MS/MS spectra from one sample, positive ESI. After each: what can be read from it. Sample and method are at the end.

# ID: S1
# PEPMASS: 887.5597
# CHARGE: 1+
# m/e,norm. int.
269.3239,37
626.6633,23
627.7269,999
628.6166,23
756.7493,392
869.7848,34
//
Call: Tentative composition C52H80NaO10+. Much of the strong signal is not assigned to this ion. Elutes at 52.1 min.

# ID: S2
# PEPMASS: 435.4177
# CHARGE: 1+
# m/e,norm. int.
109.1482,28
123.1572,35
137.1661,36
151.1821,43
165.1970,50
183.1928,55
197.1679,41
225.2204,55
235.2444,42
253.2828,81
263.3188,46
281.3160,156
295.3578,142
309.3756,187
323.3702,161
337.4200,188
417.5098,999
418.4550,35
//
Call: The ion is C29H55O2+. This scan alone may not settle the call. Much of the strong signal is not assigned to this ion. Elutes at 53.4 min.

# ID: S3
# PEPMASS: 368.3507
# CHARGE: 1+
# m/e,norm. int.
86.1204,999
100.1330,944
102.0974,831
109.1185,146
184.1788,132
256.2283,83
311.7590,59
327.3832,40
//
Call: Tentative composition C23H46NO2+. Much of the strong signal is not assigned to this ion. Elutes at 52.2 min.

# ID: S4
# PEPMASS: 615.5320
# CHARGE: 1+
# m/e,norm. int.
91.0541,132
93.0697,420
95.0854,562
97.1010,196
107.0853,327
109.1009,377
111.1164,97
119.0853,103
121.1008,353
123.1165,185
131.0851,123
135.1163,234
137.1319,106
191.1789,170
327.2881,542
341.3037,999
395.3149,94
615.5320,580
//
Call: Tentative composition C40H71O4+. Class: Glycerolipids. Elutes at 52.1 min.
Assigned peaks: 91.0541 C7H7+ | 93.0697 C7H9+ | 95.0854 C7H11+ | 97.1010 C7H13+ | 107.0853 C8H11+ | 109.1009 C8H13+ | 111.1164 C8H15+ | 119.0853 C9H11+ | 121.1008 C9H13+ | 123.1165 C9H15+ | 131.0851 C10H11+ | 135.1163 C10H15+ | 137.1319 C10H17+ | 191.1789 C14H23+ | 327.2881 C20H39O3+ | 341.3037 C21H41O3+ | 395.3149 C24H43O4+ | 615.5320 precursor

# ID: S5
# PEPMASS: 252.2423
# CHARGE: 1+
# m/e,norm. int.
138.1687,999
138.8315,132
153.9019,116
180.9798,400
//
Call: The ion is C15H30N3+. This scan alone may not settle the call. Much of the strong signal is not assigned to this ion. Elutes at 52.3 min.

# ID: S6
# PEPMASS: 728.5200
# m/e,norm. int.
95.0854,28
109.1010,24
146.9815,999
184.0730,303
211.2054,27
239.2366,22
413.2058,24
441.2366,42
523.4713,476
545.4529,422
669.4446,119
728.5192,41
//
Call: Likely formula C38H76NO8P ([M+Na]+, ion C38H76NNaO8P+). Class: Glycerophospholipids. Elutes at 52.0 min.
Assigned peaks: 146.9815 C2H5NaO4P+ | 441.2366 C21H39NaO6P+ | 669.4446 C35H67NaO8P+ | 728.5192 precursor

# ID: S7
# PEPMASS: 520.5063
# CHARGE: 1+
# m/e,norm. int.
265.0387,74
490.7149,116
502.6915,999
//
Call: Tentative composition C34H66NO2+. Much of the strong signal is not assigned to this ion. Elutes at 53.4 min.

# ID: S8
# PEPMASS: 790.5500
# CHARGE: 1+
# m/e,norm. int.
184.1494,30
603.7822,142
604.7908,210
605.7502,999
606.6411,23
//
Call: Tentative composition C42H79NO10P+. The selected precursor is its M+2 isotope peak. Elutes at 52.0 min.

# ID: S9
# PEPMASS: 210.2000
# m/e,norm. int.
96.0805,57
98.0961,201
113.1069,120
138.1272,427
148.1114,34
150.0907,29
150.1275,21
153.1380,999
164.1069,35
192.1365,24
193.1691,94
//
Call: No formula scored well. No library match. Elutes at 52.8 min.

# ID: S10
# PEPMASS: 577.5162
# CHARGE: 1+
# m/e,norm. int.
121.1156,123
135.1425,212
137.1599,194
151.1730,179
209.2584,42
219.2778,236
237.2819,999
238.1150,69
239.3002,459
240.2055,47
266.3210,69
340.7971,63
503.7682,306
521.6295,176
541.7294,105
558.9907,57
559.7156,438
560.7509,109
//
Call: The ion is C37H69O4+. This scan alone may not settle the call. Elutes at 51.9 min.

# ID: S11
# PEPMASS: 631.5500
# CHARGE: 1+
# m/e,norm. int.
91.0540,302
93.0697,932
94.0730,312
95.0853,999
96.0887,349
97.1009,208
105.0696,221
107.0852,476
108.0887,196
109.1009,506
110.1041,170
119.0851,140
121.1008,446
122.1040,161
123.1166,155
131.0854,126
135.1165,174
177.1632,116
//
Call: Formula candidates: C37H75O7+, score 0.81. If right, neutral C37H74O7, [M+H]+. Under C37H75O7+: fragments: 177.1632 C13H21+, 135.1165 C10H15+, 131.0854 C10H11+, 123.1166 C9H15+, 121.1008 C9H13+, 119.0851 C9H11+, 109.1009 C8H13+, 107.0852 C8H11+, 105.0696 C8H9+, 97.1009 C7H13+, 95.0853 C7H11+, 93.0697 C7H9+, 91.0540 C7H7+. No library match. Elutes at 52.9 min.

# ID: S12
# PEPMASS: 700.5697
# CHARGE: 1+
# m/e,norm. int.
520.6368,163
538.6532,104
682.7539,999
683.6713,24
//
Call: Tentative composition C40H78NO8+. Much of the strong signal is not assigned to this ion. Elutes at 53.4 min.

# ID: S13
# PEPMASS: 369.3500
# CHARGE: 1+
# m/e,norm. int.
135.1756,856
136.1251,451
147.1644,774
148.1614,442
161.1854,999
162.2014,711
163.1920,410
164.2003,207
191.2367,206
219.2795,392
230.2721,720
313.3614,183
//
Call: The ion is C27H45+. This scan alone may not settle the call. Much of the strong signal is not assigned to this ion. Elutes at 52.5 min.

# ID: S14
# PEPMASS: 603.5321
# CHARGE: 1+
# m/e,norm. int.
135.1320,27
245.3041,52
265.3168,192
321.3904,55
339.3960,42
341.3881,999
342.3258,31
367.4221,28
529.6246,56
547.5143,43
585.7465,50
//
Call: The ion is C39H71O4+. This scan alone may not settle the call. Much of the strong signal is not assigned to this ion. Elutes at 53.1 min.

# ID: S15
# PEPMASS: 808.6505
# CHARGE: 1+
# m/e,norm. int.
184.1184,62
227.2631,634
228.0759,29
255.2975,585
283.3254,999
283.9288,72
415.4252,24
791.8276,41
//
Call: The ion is C44H90NO11+. This scan alone may not settle the call. Much of the strong signal is not assigned to this ion. Elutes at 52.2 min.

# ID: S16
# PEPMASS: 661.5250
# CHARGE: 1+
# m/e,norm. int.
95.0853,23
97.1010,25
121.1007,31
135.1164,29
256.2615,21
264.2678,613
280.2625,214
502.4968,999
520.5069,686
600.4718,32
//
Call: Likely the lipid PE-Cer 34:1;O2 (C36H73N2O6P, [M+H]+). Elutes at 52.5 min.
Assigned peaks: 264.2678 C18H34N+ | 280.2625 C18H34NO+ | 502.4968 C34H64NO+ | 520.5069 C34H66NO2+

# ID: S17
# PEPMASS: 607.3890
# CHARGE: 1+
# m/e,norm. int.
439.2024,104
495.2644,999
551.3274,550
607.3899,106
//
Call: Likely formula C38H55O4P ([M+H]+, ion C38H56O4P+). Elutes at 52.6 min.
Assigned peaks: 439.2024 C26H32O4P+ | 495.2644 C30H40O4P+ | 551.3274 C34H48O4P+ | 607.3899 precursor
Ranked candidates for C38H55O4P [M+H]+: CC(C)(C)c1ccc(OP(=O)(Oc2ccc(C(C)(C)C)cc2C(C)(C)C)Oc2ccc(C(C)(C)C)cc2C(C)(C)C)cc1 (in silico) 16% | (2-tert-butylphenyl) bis(2,4-ditert-butylphenyl) phosphate, CC(C)(C)c1ccc(OP(=O)(Oc2ccccc2C(C)(C)C)Oc2ccc(C(C)(C)C)cc2C(C)(C)C)c(C(C)(C)C)c1 4% | other 80%

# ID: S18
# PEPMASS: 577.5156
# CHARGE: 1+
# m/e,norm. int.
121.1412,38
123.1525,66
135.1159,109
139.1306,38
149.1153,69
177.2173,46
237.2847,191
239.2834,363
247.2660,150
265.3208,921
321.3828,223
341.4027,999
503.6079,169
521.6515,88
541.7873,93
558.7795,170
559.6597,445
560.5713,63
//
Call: The ion is C37H69O4+. This scan alone may not settle the call. Elutes at 53.0 min.

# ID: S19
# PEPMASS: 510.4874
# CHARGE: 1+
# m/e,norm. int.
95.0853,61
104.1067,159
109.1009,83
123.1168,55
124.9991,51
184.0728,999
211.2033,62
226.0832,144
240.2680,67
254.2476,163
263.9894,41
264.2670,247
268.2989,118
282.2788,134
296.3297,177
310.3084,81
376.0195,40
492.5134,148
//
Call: Fragments with one fitting formula: 123.1168 C9H15+, 109.1009 C8H13+, 104.1067 C5H14NO+, 95.0853 C7H11+. No formula scored well. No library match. Elutes at 53.3 min.

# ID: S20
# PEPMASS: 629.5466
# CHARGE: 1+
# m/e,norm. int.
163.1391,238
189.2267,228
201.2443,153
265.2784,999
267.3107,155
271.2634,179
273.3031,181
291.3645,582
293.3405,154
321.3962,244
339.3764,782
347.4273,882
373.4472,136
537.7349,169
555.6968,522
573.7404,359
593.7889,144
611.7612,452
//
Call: The ion is C41H73O4+. This scan alone may not settle the call. Elutes at 52.6 min.

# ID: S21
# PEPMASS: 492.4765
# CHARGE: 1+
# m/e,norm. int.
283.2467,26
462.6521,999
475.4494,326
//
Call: Tentative composition C32H62NO2+. Much of the strong signal is not assigned to this ion. Elutes at 53.2 min.

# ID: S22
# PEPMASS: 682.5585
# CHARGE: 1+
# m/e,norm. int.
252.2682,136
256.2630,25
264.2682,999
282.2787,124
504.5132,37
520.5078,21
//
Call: A weak lead: HexCer 34:1;O2, C40H77NO8, [M+H-H2O]+. Elutes at 53.3 min.
Assigned peaks: 252.2682 C17H34N+ | 264.2682 C18H34N+ | 282.2787 C18H36NO+

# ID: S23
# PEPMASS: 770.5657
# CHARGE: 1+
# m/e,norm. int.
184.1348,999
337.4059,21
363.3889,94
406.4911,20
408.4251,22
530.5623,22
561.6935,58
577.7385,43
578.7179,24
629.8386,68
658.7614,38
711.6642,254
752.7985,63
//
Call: Tentative composition C43H81NO8P+. Elutes at 52.5 min.

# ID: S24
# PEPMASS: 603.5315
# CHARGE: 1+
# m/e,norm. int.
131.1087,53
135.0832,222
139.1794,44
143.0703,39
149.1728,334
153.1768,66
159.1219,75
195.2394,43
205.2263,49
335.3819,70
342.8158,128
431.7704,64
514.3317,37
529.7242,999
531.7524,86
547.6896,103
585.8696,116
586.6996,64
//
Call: The ion is C39H71O4+. This scan alone may not settle the call. Elutes at 52.1 min.

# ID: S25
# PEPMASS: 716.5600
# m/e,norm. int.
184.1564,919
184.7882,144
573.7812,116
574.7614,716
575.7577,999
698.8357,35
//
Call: Tentative composition C40H79NO7P+. This scan alone may not settle the call. Much of the strong signal is not assigned to this ion. Elutes at 52.3 min.

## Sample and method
Organism or sample type: Homo sapiens
Instrument: LTQ Orbitrap Velos
Time: 12 h
Material: primary human airway epithelial cells
Treatment: icMERS-CoV infection
Method: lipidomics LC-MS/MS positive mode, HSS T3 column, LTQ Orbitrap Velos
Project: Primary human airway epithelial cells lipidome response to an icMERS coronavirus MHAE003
